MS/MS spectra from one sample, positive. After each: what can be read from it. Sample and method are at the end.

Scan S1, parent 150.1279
91.0529:27 93.0743:9 93.1143:10 105.0539:7 107.0671:8 107.0903:9 108.0843:9 118.0644:7 118.9973:8 120.0881:12 134.0966:86[C9H12N+ (CH4 lost)] 135.1035:100[C9H13N+•] 136.1078:12 141.0188:8
ID: Composition C10H16N+; not identified further. This scan alone may not settle the call. tR 3.0 min.

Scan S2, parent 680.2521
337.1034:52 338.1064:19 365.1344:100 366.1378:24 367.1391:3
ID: Candidate ion formulas, none certain: C30H43NNaO15+ 0.09. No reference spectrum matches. tR 3.0 min.

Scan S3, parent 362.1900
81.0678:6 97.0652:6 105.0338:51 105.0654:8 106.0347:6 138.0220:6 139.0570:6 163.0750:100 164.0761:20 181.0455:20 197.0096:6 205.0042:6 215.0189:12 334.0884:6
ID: Small ions: 105.0654 C3H9N2O2+, 97.0652 C6H9O+. No confident formula. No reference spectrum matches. tR 3.7 min.

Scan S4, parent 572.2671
149.0587:8[C9H9O2+] 161.0576:14 163.0779:17 167.0698:100[C9H11O3+] 168.0718:8 181.0846:8[C10H13O3+] 193.0828:31 251.1272:8[C14H19O4+] 261.1113:13[C15H17O4+] 337.1069:12 356.1593:10 365.1350:21 387.1801:13 405.1828:12
ID: [M+NH4]+ of C27H38O12; a weak lead is Ssioriside, COc1cc(CC(CO)C(COC2OCC(O)C(O)C2O)Cc2cc(OC)c(O)c(OC)c2)cc(OC)c1O or something close to it. tR 3.8 min.
Structure candidates for C27H38O12 [M+NH4]+, most likely first: Ssioriside, COc1cc(CC(CO)C(COC2OCC(O)C(O)C2O)Cc2cc(OC)c(O)c(OC)c2)cc(OC)c1O: 0.37; not listed: 0.63

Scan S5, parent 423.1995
89.0593:7[C4H9O2+] 105.0324:8[C7H5O+] 123.0418:8 131.0468:11 133.0643:8[C9H9O+] 145.0645:5[C10H9O+] 163.0721:5 167.0695:100[C9H11O3+] 175.0745:6[C11H11O2+] 177.0889:6 193.0816:7 201.0965:6 217.0844:10[C13H13O3+] 219.0982:9
ID: C22H31O8+; most likely C22H30O8 as [M+H]+. No structure assigned. tR 3.8 min.
Structure candidates for C22H30O8 [M+H]+, most likely first: 5,5'-Dimethoxysecoisolariciresinol, COc1cc(CC(CO)C(CO)Cc2cc(OC)c(O)c(OC)c2)cc(OC)c1O: 0.29; not listed: 0.71

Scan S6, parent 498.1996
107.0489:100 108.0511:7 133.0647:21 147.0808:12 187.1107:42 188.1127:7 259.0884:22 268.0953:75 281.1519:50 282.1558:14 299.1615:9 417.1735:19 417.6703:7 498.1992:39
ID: Small ions: 107.0489 C7H7O+. No confident formula. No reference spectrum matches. tR 4.0 min.

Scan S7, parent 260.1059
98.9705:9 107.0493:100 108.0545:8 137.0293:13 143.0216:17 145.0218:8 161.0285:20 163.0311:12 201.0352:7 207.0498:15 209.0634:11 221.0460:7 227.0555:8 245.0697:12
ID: Small ions: 107.0493 C7H7O+. Candidate ion formulas, none certain: C18H14NO+ 0.11. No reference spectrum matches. tR 4.0 min.

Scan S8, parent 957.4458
107.0488:45[C7H7O+] 108.0547:11 133.0641:18[C9H9O+] 149.0946:8 187.1067:21 188.1120:7 281.1540:100[C19H21O2+] 282.1544:14 299.1611:30 317.1780:39 319.1748:9[C15H27O7+] 336.2252:7 498.1965:14[C38H26O+•] 501.2051:7[C34H29O4+]
ID: C50H69O18+; most likely C25H34O9 as [2M+H]+. No structure assigned. Another ion of the same compound would help confirm this. tR 4.0 min.

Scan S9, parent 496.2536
107.0483:100[C7H7O+] 108.0509:7 121.0654:8[C8H9O+] 133.0640:35[C9H9O+] 145.0630:18 147.0805:15[C10H11O+] 185.0456:7 187.1108:22[C13H15O+] 188.1152:8 189.0248:7 269.1000:6[C13H17O6+] 281.1514:21 291.0835:8 494.2679:21
ID: C25H38NO9+; most likely C25H34O9 as [M+NH4]+. No structure assigned. tR 4.0 min.
Structure candidates for C25H34O9 [M+NH4]+, most likely first: OCC1OC(OC(CCc2ccc(O)cc2)CC(O)CCc2ccc(O)cc2)C(O)C(O)C1O: 0.30; not listed: 0.70

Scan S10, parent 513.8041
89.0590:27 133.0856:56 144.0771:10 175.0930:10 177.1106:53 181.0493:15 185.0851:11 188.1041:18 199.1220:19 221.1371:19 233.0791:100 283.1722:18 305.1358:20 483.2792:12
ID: Small ions: 133.0856 C6H13O3+, 89.0590 C4H9O2+. Commonly read as 133.0856 (polyethylene glycol unit), 89.0590 (polyethylene glycol unit), though other structures fit. No confident formula. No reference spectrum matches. tR 4.0 min.

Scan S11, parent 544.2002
125.0596:3 140.0453:4 153.0542:8[C8H9O3+] 154.0608:3 155.0657:4 181.0489:100[C9H9O4+] 182.0521:15 185.0801:21[C9H13O4+] 199.0586:6[C9H11O5+] 233.0746:9 325.0906:10[C15H17O8+] 337.1028:73 338.1106:3 343.1040:2
ID: [M+NH4]+ of C24H30O13; a weak lead is COc1cc(C(=O)OCC2OC(Oc3cc(OC)c(OC)c(OC)c3)C(O)C(O)C2O)cc(OC)c1O or something close to it. Likely class: Tannins. tR 4.0 min.
Structure candidates for C24H30O13 [M+NH4]+, most likely first: COc1cc(C(=O)OCC2OC(Oc3cc(OC)c(OC)c(OC)c3)C(O)C(O)C2O)cc(OC)c1O: 0.20; COc1cc(C(=O)OCC2OC(Oc3c(OC)cc(CO)cc3OC)C(O)C(O)C2O)cc(OC)c1O (in silico): 0.06; not listed: 0.74

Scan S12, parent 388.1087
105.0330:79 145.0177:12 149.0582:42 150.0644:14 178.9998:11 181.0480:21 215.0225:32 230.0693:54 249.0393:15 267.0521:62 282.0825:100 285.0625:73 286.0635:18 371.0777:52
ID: No confident formula. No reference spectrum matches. tR 4.1 min.

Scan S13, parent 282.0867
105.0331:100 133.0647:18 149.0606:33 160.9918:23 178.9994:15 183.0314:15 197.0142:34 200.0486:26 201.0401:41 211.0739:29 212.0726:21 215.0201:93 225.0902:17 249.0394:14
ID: Tentative composition C15H12N3O3+. tR 4.1 min.

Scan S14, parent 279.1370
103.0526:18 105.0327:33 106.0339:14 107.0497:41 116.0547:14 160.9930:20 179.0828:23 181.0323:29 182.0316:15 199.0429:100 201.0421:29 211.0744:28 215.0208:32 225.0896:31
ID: Tentative composition C19H19O2+. Another ion of the same compound would help confirm this. Much of the strong signal is not assigned to this ion. tR 4.1 min.

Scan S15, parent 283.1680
105.0868:10 107.0487:100[C7H7O+] 115.0559:8 116.9900:9 121.1132:8 125.0959:8[C8H13O+] 137.0137:8 146.0735:7 147.0842:8 166.0750:8 193.0370:14 205.0370:11 229.0381:9 241.0718:8
ID: Tentative composition C19H23O2+. tR 4.4 min.

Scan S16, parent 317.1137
98.9768:2 105.0331:43[C7H5O+] 106.0371:2 107.0511:22 124.9913:3 142.9993:3 149.0590:100[C9H9O2+] 150.0614:11 201.0029:4 203.0381:2 219.0254:3 220.0214:3 249.0267:2 267.0347:2
ID: C15H22ClO5+; most likely C15H21ClO5 as [M+H]+. No structure assigned. This scan alone may not settle the call. tR 4.4 min.
Structure candidates for C15H21ClO5 [M+H]+, most likely first: 2-[2-[2-(2-chloroethoxy)ethoxy]ethoxy]ethyl benzoate, O=C(OCCOCCOCCOCCCl)c1ccccc1 (in silico): 0.10; not listed: 0.90

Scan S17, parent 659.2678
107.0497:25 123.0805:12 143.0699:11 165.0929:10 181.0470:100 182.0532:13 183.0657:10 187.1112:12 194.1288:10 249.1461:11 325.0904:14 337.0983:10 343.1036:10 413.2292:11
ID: Tentative composition C34H43O13+. This scan alone may not settle the call. tR 4.5 min.

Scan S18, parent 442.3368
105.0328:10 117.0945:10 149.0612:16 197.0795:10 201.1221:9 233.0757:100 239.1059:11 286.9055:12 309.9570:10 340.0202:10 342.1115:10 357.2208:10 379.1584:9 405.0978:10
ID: Tentative composition C21H48NO8+. The call may need more than this one scan. Much of the strong signal is not assigned to this ion. tR 4.7 min.

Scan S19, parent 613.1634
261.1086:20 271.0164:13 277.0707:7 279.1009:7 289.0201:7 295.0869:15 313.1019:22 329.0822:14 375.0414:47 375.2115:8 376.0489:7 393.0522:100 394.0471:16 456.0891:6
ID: Candidate ion formulas, none certain: C29H29N2O13+ 0.09. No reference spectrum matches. tR 4.9 min.

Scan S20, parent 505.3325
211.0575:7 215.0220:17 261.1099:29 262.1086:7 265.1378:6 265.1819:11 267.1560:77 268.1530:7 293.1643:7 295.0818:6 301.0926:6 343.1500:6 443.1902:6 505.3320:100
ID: No confident formula. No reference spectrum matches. tR 5.0 min.

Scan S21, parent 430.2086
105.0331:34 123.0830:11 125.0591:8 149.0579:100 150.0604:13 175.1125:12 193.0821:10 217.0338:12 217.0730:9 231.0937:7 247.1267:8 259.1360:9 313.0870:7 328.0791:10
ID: No confident formula. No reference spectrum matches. tR 5.1 min.

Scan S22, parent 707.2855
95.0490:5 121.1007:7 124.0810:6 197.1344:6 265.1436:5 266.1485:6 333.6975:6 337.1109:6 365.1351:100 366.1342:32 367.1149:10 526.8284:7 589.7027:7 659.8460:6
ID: Small ions: 121.1007 C9H13+, 95.0490 C6H7O+. No confident formula. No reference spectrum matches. tR 5.4 min.

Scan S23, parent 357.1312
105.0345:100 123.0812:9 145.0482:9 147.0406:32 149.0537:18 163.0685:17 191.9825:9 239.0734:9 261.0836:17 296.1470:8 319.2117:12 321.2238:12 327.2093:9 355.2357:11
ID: Composition C20H21O6+; not identified further. This scan alone may not settle the call. Much of the strong signal is not assigned to this ion. tR 6.0 min.

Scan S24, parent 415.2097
95.0453:4 105.0338:7[C7H5O+] 105.0669:4 107.0870:6 119.0855:100[C9H11+] 120.0881:19 135.0789:12 149.0608:11 209.0737:5 210.0607:5 259.1221:6 312.8272:4 337.2014:6 355.1727:4
ID: C24H31O6+; most likely C24H30O6 as [M+H]+. No structure assigned. tR 6.1 min.

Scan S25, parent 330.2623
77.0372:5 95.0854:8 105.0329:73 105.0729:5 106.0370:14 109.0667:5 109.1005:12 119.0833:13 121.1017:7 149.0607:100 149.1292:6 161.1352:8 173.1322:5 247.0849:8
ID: Tentative composition C18H36NO4+. tR 6.2 min.

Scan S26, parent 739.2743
133.0866:4 143.9730:4 177.1136:5 283.1842:4 311.1228:5 337.1068:12[C20H17O5+] 365.1392:7 381.1289:100[C20H22NaO6+] 382.0611:4 382.1393:20 397.1262:5 492.9576:4 589.6433:4 647.9783:4
ID: Tentative composition C40H44NaO12+. This scan alone may not settle the call. tR 6.3 min.

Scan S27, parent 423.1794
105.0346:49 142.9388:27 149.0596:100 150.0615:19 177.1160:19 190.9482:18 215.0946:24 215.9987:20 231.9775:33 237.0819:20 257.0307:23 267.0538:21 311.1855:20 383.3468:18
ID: No confident formula. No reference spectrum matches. tR 6.3 min.

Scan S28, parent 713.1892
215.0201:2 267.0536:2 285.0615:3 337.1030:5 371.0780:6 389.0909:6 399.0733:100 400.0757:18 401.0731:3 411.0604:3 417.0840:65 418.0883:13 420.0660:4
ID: Candidate ion formulas, none certain: C23H41N2O21S+ 0.42. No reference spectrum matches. tR 6.4 min.

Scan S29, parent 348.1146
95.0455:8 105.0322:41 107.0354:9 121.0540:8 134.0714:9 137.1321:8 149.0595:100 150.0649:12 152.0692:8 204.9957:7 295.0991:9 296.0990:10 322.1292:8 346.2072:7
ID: Small ions: 137.1321 C10H17+. Candidate ion formulas, none certain: C17H16F2N3O3+ 0.13. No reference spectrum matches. tR 6.4 min.

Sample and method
Sample origin: Homo sapiens
Acquired on: maXis
Study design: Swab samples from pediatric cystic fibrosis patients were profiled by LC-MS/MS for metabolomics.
Method: maXis LC-MS/MS
Clinical group: pediatric cystic fibrosis
Project: Pediatric CF samples
